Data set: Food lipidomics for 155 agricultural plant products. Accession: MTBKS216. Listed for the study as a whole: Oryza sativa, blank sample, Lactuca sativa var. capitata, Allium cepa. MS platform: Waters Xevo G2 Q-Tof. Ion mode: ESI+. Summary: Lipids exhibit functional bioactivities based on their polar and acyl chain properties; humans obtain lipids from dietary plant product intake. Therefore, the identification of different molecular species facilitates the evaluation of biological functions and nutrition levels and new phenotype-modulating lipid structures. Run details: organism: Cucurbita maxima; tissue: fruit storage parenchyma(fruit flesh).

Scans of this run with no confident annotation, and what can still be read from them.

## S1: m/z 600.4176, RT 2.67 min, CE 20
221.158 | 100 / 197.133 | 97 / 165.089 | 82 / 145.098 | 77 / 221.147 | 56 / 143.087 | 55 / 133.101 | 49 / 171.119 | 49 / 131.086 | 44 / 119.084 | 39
By mass alone: 133.101 C10H13+, 131.086 C10H11+.

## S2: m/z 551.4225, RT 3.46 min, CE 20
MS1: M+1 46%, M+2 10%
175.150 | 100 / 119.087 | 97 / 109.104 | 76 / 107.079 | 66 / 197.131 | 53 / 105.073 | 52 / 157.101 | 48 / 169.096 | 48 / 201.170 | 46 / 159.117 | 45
Ion formula probably C40H55O+. Much of the strong signal is not assigned to this ion.

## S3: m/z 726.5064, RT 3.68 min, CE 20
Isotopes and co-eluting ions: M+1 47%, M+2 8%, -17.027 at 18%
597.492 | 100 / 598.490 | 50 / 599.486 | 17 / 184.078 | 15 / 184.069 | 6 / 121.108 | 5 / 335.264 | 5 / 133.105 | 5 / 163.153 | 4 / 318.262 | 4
[M+NH4]+ of C40H69O8P; a weak lead is CCC=CCC=CCC=CCCCCCCCC(=O)OC(COC(=O)CCCCCCCC=CCC=CCCCCC)COP(=O)(O)OC or something close to it. Likely class: Glycerophospholipids. Confidence 0.63.
Peaks: m/z 597.492 C39H65O4+
Chance of each structure for C40H69O8P [M+NH4]+: 63% CCC=CCC=CCC=CCCCCCCCC(=O)OC(COC(=O)CCCCCCCC=CCC=CCCCCC)COP(=O)(O)OC | 3% CCC=CCC=CCC=CCCCCCCCCCC(=O)OC(COC(=O)CCCCCCCC=CCC=CCCC)COP(=O)(O)OC | 34% not listed

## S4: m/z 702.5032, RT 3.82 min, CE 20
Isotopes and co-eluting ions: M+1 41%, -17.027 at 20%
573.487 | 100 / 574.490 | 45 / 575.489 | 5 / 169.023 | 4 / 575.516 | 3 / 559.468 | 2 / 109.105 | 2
Likely CCC=CCC=CCC=CCCCCCCCC(=O)OC(COC(=O)CCCCCCCCCCCCCCC)COP(=O)(O)OC or a close isomer (C38H69O8P, [M+NH4]+). Confidence 0.78.
Peaks: m/z 573.487 C37H65O4+
Chance of each structure for C38H69O8P [M+NH4]+: 78% CCC=CCC=CCC=CCCCCCCCC(=O)OC(COC(=O)CCCCCCCCCCCCCCC)COP(=O)(O)OC | 3% CCC=CCC=CCC=CCCCCCCCC(=O)OCC(COP(=O)(O)OC)OC(=O)CCCCCCCCCCCCCCC (in silico) | 19% not listed

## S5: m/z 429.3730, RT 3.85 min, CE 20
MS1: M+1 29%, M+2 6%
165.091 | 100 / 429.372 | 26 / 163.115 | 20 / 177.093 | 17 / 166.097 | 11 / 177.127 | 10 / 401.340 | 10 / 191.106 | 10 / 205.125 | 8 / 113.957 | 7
Ion formula probably C29H49O2+. Confidence 0.53.
Peaks: m/z 429.372 C29H49O2+ precursor | m/z 401.340 C27H45O2+ (loss of C2H4) | m/z 191.106 C12H15O2+ | m/z 177.127 C12H17O+ | m/z 165.091 C10H13O2+

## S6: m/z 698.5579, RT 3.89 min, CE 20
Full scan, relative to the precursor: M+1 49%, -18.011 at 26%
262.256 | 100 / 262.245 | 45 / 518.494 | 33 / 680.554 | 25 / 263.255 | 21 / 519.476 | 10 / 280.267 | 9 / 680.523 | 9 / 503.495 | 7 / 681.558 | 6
Ion formula probably C40H76NO8+. A better scan would help confirm this. Much of the strong signal is not assigned to this ion.

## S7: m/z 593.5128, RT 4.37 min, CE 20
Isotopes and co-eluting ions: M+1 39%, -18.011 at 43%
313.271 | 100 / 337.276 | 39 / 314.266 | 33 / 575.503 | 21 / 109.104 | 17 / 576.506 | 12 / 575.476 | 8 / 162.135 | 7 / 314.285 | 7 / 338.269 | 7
Ion formula probably C37H69O5+.
Peaks: m/z 575.503 C37H67O4+ (loss of H2O) | m/z 337.276 C21H37O3+ | m/z 313.271 C19H37O3+

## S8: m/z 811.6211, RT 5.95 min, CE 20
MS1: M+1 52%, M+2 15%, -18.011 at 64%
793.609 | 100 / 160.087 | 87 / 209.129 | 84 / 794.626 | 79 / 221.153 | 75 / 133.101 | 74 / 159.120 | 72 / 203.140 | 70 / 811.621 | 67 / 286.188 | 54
Not annotated.

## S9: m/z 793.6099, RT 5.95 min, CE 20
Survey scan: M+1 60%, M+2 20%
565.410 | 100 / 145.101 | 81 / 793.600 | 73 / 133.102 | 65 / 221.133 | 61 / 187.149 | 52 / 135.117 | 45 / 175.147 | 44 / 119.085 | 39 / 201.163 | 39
By mass alone: 145.101 C11H13+, 135.117 C10H15+, 133.102 C10H13+, 119.085 C9H11+.

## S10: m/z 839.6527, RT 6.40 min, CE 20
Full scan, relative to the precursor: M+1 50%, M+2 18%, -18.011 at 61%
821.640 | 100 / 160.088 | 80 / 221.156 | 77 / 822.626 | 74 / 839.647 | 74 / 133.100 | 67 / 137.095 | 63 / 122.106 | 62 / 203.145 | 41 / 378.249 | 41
Precursor loses NH3 to 822.626.

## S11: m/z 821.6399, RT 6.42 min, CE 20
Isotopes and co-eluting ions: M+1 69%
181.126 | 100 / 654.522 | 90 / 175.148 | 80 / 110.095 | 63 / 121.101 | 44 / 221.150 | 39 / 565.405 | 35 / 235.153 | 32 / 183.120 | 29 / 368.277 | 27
No confident match or formula.

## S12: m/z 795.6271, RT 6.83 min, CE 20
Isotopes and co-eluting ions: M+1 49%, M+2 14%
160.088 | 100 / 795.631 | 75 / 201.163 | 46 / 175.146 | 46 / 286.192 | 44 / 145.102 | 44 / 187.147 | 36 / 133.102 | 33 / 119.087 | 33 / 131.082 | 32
By mass alone: 145.102 C11H13+, 133.102 C10H13+, 119.087 C9H11+.

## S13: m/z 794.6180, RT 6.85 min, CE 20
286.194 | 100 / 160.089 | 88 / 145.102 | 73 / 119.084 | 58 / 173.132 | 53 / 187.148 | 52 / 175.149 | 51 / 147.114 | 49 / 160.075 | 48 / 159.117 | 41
By mass alone: 173.132 C13H17+, 159.117 C12H15+, 145.102 C11H13+.

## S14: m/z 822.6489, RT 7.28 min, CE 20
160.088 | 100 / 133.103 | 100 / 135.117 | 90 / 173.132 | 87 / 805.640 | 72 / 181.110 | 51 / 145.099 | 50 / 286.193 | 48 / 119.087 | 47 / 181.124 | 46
By mass alone: 173.132 C13H17+, 135.117 C10H15+.

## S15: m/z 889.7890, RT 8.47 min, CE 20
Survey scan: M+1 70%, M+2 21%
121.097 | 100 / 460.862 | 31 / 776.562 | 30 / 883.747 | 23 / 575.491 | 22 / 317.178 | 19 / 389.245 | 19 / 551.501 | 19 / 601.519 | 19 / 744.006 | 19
Ion formula probably C55H105N2O6+. Another ion of the same compound would help confirm this. Confidence 0.83.
Peaks: m/z 551.501 C35H67O4+

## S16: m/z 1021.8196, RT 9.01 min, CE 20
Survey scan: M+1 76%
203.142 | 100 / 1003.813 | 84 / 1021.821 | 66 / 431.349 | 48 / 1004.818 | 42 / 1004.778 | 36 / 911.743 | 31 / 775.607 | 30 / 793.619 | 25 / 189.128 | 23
Ion formula probably C68H109O6+. Confidence 0.56.
Peaks: m/z 1021.821 C68H109O6+ precursor | m/z 1003.813 C68H107O5+ (loss of H2O) | m/z 911.743 C61H99O5+ | m/z 793.619 C54H81O4+ | m/z 775.607 C54H79O3+ | m/z 431.349 C28H47O3+ | m/z 203.142 C14H19O+ | m/z 189.128 C13H17O+
Chance of each structure for C68H108O6 [M+H]+: 22% CCCCCCCCCCCCCC(=O)OC1CC(C)(C)C2(C=CC(C)=CC=CC(C)=CC=CC=C(C)C=CC=C(C)C=CC34OC3(C)CC(OC(=O)CCCCCCCCCCCCC)CC4(C)C)OC2(C)C1 | 78% not listed

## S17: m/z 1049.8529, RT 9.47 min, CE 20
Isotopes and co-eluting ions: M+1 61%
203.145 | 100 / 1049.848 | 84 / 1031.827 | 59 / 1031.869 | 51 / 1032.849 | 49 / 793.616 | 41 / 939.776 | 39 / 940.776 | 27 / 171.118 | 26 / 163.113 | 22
By mass alone: 171.118 C13H15+, 163.113 C11H15O+.
